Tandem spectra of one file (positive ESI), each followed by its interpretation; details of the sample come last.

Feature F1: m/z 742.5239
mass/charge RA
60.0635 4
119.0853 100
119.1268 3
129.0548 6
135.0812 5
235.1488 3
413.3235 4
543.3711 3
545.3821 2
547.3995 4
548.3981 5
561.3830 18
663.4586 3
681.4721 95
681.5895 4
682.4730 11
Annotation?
Small ions: 129.0548 C6H9O3+, 119.0853 C9H11+. RT 429 s.

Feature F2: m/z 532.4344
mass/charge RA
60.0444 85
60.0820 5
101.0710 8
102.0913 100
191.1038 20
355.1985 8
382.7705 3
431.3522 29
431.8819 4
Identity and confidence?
Small ions: 101.0710 C4H9N2O+, 60.0444 C2H6NO+. RT 423 s.

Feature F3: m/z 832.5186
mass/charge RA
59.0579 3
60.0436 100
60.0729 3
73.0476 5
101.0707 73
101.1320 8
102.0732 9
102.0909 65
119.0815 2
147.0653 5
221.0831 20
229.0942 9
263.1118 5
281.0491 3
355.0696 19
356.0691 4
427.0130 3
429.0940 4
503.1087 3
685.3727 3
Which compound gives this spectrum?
Small ions: 101.1320 C7H17+, 101.0707 C4H9N2O+, 60.0436 C2H6NO+. RT 407 s.

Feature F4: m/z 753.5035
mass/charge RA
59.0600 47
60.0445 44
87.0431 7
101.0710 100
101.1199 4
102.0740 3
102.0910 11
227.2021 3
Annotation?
Small ions: 101.0710 C4H9N2O+, 87.0431 C4H7O2+, 60.0445 C2H6NO+, 59.0600 C2H7N2+. RT 405 s.

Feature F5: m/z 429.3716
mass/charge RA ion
57.0700 5 C4H9+
74.0049 1
83.0468 3
95.0855 4 C7H11+
146.0004 1
163.1108 5 C11H15O+
165.0894 9 C10H13O2+
177.0880 2
187.1459 5
187.1887 1
191.1422 1 C13H19O+
201.1249 4
203.1399 2
247.1708 2
271.2043 1 C19H27O+
275.3344 2
289.2786 1
317.2454 1 C21H33O2+
383.3644 2 C28H47+
426.7701 2
426.8857 1
427.1629 1
429.3731 100 precursor
Best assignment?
Tentative composition C29H49O2+. RT 417 s.

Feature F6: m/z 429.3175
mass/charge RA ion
57.0687 3 C4H9+
67.0527 2
71.0846 12 C5H11+
95.0844 3 C7H11+
111.1170 2 C8H15+
133.0996 4 C10H13+
149.0951 4 C10H13O+
149.1319 1 C11H17+
165.0912 17 C10H13O2+
165.1388 1
177.1253 4
179.1065 2 C11H15O2+
191.1074 1
193.1216 1 C12H17O2+
203.1440 2 C14H19O+
209.1023 1
229.1958 5 C17H25+
289.2153 2
303.2324 5
371.3240 2
401.3383 7
402.1392 2
411.2026 2
426.6696 1
429.3193 100 precursor
Best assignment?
Tentative composition C22H46NaO6+. A better scan would help confirm this. RT 417 s.

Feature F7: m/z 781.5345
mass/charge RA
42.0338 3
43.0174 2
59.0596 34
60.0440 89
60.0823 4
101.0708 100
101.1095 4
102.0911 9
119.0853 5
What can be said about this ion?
Small ions: 119.0853 C9H11+, 101.0708 C4H9N2O+, 60.0440 C2H6NO+, 59.0596 C2H7N2+. RT 428 s.

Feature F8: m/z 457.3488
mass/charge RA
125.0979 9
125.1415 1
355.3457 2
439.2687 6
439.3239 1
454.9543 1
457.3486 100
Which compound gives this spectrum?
Tentative composition C24H50NaO6+. A better scan would help confirm this. RT 425 s.

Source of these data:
Organism or sample type: Thapsia garganica
Preparation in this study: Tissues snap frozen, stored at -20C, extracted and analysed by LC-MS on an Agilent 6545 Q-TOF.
Study: Thapsia Chemical Defense
